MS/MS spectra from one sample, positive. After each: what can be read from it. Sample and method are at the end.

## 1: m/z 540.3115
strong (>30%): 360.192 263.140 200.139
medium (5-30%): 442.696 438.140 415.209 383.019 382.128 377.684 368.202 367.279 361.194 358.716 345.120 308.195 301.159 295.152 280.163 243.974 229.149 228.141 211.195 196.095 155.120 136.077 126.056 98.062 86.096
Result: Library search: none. Formula: undetermined. Small ions: 126.056 C6H8NO2+, 86.096 C5H12N+. Retention time: 4.6 min.

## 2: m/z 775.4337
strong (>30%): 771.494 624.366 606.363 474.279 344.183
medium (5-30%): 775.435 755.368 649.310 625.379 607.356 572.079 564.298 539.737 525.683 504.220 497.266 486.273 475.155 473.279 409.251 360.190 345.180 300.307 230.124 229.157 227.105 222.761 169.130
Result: Ion formula probably C40H60N6NaO8+. This ion alone may not settle the call. Retention time: 4.6 min.
Peaks:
169.130 C7H18N2NaO+
775.435 precursor

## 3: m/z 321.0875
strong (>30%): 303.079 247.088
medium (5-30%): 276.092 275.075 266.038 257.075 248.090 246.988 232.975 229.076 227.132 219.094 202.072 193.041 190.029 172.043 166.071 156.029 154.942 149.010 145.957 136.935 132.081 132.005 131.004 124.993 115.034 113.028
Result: Ion formula probably C18H13N2O4+. Retention time: 5.0 min.

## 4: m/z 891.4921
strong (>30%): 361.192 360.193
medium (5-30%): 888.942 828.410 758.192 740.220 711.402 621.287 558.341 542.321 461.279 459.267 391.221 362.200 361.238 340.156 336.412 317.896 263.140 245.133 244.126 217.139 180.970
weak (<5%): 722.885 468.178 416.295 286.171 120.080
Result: Ion formula probably C46H65N8O10+. What was isolated is the M+2 isotope of that ion. Retention time: 4.6 min.

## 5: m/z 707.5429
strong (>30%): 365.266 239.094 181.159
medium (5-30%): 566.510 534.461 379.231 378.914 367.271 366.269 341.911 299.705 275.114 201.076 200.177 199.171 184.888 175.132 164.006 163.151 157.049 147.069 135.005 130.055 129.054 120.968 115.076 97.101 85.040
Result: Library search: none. Formula: undetermined. Small ions: 115.076 C6H11O2+, 97.101 C7H13+, 85.040 C3H5N2O+. Retention time: 8.3 min.

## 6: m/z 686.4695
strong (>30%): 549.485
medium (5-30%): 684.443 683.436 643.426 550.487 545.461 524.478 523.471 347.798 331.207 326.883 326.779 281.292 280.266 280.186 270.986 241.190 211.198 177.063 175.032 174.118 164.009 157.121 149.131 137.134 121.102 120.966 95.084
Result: A weak lead: PE 30:0, C35H70NO8P, [M+Na]+. This ion alone may not settle the call. Retention time: 10.7 min.
Peaks:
95.084 C7H11+
121.102 C9H13+
157.121 C9H17O2+
280.186 C14H27NNaO3+
549.485 C33H66NaO4+
643.426 C33H65NaO8P+ (C2H5N lost)

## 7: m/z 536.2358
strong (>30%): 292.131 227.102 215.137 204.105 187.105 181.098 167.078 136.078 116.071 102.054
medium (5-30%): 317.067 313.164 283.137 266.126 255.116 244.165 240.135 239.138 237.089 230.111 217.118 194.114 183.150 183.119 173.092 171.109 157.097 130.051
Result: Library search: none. Formula: undetermined. Small ions: 116.071 C5H10NO2+, 102.054 C4H8NO2+. Retention time: 2.9 min.

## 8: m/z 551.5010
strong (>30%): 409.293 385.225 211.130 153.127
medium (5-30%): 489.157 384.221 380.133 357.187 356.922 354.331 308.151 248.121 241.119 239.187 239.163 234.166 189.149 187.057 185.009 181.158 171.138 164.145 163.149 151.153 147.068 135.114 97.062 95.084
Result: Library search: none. Formula: undetermined. Small ions: 163.149 C12H19+. Retention time: 8.1 min.

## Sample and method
Species named by the depositors: Homo sapiens
Acquired on: maXis
Preparation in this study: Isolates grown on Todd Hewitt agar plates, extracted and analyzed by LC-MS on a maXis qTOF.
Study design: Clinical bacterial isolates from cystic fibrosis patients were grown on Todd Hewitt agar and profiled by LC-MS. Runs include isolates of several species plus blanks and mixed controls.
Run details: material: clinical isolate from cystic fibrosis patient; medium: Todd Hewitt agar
Data set: CF Strains Todd Hewitt Agar
Accession: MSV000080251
